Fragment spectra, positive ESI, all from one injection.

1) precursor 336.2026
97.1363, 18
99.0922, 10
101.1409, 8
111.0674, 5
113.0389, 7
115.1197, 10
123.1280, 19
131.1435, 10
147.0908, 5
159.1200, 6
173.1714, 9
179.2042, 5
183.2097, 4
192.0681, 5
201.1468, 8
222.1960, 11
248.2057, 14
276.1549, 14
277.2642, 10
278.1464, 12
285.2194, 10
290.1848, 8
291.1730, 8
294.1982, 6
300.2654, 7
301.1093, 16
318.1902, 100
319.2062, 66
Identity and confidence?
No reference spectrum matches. No formula scored well. By mass alone: 131.1435 C8H19O+, 113.0389 C9H5+, 99.0922 C5H11N2+. Retention 1.7 min.

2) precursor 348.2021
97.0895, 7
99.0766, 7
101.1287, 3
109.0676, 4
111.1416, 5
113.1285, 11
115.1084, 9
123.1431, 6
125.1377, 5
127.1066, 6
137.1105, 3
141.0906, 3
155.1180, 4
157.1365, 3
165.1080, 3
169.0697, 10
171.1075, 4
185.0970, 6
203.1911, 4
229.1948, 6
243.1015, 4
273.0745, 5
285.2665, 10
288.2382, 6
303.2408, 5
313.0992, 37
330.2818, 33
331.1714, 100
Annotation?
Tentative composition C16H30NO7+. This scan alone may not settle the call. Retention 1.5 min.

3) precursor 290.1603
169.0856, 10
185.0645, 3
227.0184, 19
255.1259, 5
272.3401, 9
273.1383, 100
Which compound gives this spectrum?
Tentative composition C13H24NO6+. Some main peaks are unassigned, so the spectrum may be mixed. Retention 1.7 min.

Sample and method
Acquired on: LTQ Velos ETD
Run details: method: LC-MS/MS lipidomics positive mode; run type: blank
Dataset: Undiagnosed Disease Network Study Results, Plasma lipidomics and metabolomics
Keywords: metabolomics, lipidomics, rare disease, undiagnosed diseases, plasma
